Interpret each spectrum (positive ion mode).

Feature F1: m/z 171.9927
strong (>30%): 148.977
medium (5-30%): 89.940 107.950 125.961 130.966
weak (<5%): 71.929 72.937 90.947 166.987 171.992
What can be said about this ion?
Likely inorganic or metal-containing ion. Estimated probability 0.80. Observed at 1.0 min.

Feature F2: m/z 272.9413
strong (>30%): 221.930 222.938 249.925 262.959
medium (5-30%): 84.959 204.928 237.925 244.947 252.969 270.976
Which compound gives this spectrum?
Likely inorganic or metal-containing ion. Estimated probability 0.80. Observed at 1.1 min.

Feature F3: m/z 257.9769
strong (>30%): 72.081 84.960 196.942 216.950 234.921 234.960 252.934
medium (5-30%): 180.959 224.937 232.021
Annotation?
Likely inorganic or metal-containing ion. Estimated probability 0.80. Observed at 1.1 min.

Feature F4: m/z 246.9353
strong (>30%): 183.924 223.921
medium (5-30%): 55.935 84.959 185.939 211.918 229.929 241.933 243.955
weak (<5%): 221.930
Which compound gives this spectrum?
Likely inorganic or metal-containing ion. Estimated probability 0.80. Observed at 1.1 min.

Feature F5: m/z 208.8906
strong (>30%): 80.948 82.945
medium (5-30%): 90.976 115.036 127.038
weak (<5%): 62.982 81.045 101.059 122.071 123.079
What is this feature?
Likely inorganic or metal-containing ion. Estimated probability 0.80. Observed at 1.2 min.

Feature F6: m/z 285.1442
strong (>30%): 285.144 [precursor]
medium (5-30%): 197.092 [C9H13N2O3+ loss of C4H8O2] 225.123 [C11H17N2O3+ (*N=C1CC(O)(CO)CC(NC=CC)=C1OC)] 239.102 [C11H15N2O4+ loss of C2H6O] 239.139 [C12H19N2O3+ loss of CH2O2] 252.110 [C12H16N2O4+•] 270.121 [C12H18N2O5+•]
weak (<5%): 224.115 [C11H16N2O3+•] 226.131 [C11H18N2O3+•] 253.118 [C12H17N2O4+ loss of CH4O]
Identity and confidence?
Likely Palythene, CC=CNC1=C(OC)C(=NCC(=O)O)CC(O)(CO)C1 (C13H20N2O5, [M+H]+). Class: Carboxylic acids and derivatives. Estimated probability 0.76. Observed at 1.3 min.
Candidates for C13H20N2O5 [M+H]+, with the chance of each: Palythene, CC=CNC1=C(OC)C(=NCC(=O)O)CC(O)(CO)C1: 0.76; not listed: 0.24

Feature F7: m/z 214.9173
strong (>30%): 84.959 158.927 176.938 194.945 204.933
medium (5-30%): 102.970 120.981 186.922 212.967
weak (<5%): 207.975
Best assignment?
Likely inorganic or metal-containing ion. Estimated probability 0.80. Observed at 1.1 min.

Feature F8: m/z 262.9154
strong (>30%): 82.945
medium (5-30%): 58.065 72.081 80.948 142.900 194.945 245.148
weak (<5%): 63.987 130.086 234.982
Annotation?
Likely inorganic or metal-containing ion. Estimated probability 0.80. Observed at 1.2 min.

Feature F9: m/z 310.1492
strong (>30%): 74.060 [C3H8NO+] 130.086 [C6H12NO2+] 292.136 310.148 [precursor]
medium (5-30%): 116.070 [C5H10NO2+] 148.097 [C6H14NO3+] 158.081 [C7H12NO3+] 218.102 [C9H16NO5+ loss of C3H8O3] 274.128 [C12H20NO6+ loss of 2 H2O] 278.123 [C11H20NO7+ loss of CH4O]
Best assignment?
Ion C12H24NO8+, likely [M+H]+ of C12H23NO8; structure open. Estimated probability 0.98. Observed at 1.3 min.

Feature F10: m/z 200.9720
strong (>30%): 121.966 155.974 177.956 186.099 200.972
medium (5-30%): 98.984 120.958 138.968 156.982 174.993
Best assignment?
Likely inorganic or metal-containing ion. Estimated probability 0.80. Observed at 1.5 min.

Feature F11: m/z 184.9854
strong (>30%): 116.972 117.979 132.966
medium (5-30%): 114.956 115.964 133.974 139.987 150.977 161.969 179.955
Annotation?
Likely inorganic or metal-containing ion. Estimated probability 0.80. Observed at 1.5 min.

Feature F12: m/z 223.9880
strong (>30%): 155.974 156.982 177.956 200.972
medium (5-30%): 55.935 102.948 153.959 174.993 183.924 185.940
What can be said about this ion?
Likely inorganic or metal-containing ion. Estimated probability 0.80. Observed at 1.0 min.

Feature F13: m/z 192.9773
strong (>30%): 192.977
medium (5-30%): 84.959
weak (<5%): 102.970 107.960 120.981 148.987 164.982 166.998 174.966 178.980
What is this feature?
Likely inorganic or metal-containing ion. Estimated probability 0.80. Observed at 1.1 min.

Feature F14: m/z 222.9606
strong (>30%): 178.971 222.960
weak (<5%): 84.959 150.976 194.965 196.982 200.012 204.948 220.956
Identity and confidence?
Likely inorganic or metal-containing ion. Estimated probability 0.80. Observed at 1.1 min.

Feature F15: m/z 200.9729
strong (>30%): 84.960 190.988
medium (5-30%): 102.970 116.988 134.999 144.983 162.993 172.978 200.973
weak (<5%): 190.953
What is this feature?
Likely calcium adduct ion: CaC8H3NO3+. Estimated probability 0.93. Observed at 1.1 min.

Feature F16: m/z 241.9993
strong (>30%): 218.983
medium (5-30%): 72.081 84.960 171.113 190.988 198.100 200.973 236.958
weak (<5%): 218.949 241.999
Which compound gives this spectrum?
Likely inorganic or metal-containing ion. Estimated probability 0.80. Observed at 1.2 min.

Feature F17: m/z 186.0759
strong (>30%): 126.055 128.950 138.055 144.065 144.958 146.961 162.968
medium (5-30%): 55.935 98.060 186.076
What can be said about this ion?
Ion C8H12NO4+, likely [M+H-2H2O]+ of C8H15NO6; structure open. Observed at 1.5 min.

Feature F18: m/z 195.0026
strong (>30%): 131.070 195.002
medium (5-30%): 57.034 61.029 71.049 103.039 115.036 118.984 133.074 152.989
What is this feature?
Ion formula C3H9NaO6P+; adduct and structure open. Another ion of the same compound would help confirm this. Observed at 1.2 min.

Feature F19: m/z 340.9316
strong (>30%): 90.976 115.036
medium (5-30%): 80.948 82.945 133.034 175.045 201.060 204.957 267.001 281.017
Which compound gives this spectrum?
Likely inorganic or metal-containing ion. This scan alone may not settle the call. Estimated probability 0.78. Observed at 1.2 min.

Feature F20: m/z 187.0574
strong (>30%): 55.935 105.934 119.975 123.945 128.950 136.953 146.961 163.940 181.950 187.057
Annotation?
Likely inorganic or metal-containing ion. Estimated probability 0.80. Observed at 1.5 min.

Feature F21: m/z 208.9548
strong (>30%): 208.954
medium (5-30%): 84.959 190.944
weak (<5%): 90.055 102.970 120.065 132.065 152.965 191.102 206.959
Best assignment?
Likely inorganic or metal-containing ion. Estimated probability 0.80. Observed at 1.1 min.

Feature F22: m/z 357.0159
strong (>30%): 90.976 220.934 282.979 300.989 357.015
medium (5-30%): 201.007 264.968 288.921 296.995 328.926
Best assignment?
Likely metal adduct ion. Estimated probability 0.53. Observed at 1.1 min.

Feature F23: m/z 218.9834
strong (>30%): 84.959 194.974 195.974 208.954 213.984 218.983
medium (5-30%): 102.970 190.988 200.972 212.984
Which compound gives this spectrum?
Likely inorganic or metal-containing ion. Estimated probability 0.80. Observed at 1.1 min.

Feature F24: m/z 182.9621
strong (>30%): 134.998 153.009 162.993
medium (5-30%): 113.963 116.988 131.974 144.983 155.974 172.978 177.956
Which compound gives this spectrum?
Likely inorganic or metal-containing ion. Estimated probability 0.80. Observed at 1.1 min.

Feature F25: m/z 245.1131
strong (>30%): 72.081 [C4H10N+] 245.113 [precursor]
medium (5-30%): 186.099 230.089 [C9H14N2O5+•]
weak (<5%): 70.065 [C4H8N+] 116.070 [C5H10NO2+] 137.071 [C7H9N2O+] 199.107 [C9H15N2O3+ loss of CH2O2] 209.092 [C10H13N2O3+ loss of 2 H2O] 227.102 [C10H15N2O4+ loss of H2O]
Best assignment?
Likely palythine, COC1C(=N)CC(O)(CO)CC1=NCC(=O)O (C10H16N2O5, [M+H]+). Estimated probability 0.84. Observed at 1.3 min.
Candidates for C10H16N2O5 [M+H]+, with the chance of each: palythine, COC1C(=N)CC(O)(CO)CC1=NCC(=O)O: 0.84; not listed: 0.16

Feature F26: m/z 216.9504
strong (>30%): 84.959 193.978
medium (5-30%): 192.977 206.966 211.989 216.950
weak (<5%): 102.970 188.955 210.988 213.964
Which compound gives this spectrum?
Likely inorganic or metal-containing ion. Estimated probability 0.80. Observed at 1.1 min.

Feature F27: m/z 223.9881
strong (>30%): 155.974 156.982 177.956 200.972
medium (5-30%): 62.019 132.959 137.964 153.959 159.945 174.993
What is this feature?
Likely inorganic or metal-containing ion. Estimated probability 0.80. Observed at 1.6 min.

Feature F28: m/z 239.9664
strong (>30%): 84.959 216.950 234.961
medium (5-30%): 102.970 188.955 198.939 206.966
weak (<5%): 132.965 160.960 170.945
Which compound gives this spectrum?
Likely inorganic or metal-containing ion. Estimated probability 0.80. Observed at 1.1 min.

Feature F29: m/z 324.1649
strong (>30%): 130.086 [C6H12NO2+] 306.154 [C13H24NO7+ loss of H2O] 324.165 [precursor]
medium (5-30%): 58.065 [C3H8N+] 74.060 [C3H8NO+] 112.050 118.086 [C5H12NO2+] 146.081 [C6H12NO3+] 160.096 [C7H14NO3+] 292.138 [C12H22NO7+ loss of CH4O]
What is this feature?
Ion C13H26NO8+, likely [M+H]+ of C13H25NO8; structure open. Estimated probability 0.85. Observed at 1.3 min.

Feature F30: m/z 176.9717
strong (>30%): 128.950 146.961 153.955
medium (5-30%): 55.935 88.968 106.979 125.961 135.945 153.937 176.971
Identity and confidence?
Likely inorganic or metal-containing ion. Estimated probability 0.80. Observed at 1.0 min.

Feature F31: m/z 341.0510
strong (>30%): 115.036 [C3H8NaO3+] 341.051 [precursor]
medium (5-30%): 91.057 [C4H11S+] 149.021 230.993 249.004 [C6H10NaO7S+ loss of C3H8O3]
weak (<5%): 146.972 207.063 212.982 323.154
Identity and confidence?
[M+Na]+ of C9H18O10S; a weak lead is O=S(=O)(O)CC1OC(OCC(O)CO)C(O)C(O)C1O or something close to it. Estimated probability 0.61. Observed at 1.3 min.
Candidates for C9H18O10S [M+Na]+, with the chance of each: O=S(=O)(O)CC1OC(OCC(O)CO)C(O)C(O)C1O: 0.61; O=S(=O)(O)CC1OC(OC(CO)CO)C(O)C(O)C1O: 0.13; not listed: 0.26

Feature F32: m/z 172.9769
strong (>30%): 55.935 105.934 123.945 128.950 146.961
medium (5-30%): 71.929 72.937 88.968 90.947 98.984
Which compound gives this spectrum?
Likely inorganic or metal-containing ion. Estimated probability 0.80. Observed at 1.5 min.

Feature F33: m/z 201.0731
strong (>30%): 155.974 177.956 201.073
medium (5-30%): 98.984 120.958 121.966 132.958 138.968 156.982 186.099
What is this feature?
Ion formula probably C7H14NaO5+. This scan alone may not settle the call. Observed at 1.5 min.

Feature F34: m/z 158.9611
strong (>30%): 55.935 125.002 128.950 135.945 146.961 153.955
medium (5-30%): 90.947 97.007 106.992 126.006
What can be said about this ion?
Likely inorganic or metal-containing ion. Estimated probability 0.80. Observed at 1.1 min.

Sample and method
Source given for the study: environmental samples
This injection: extract: PPL solid-phase extraction; material: algae extract 45% in marine DOM; method: laboratory 16
Study: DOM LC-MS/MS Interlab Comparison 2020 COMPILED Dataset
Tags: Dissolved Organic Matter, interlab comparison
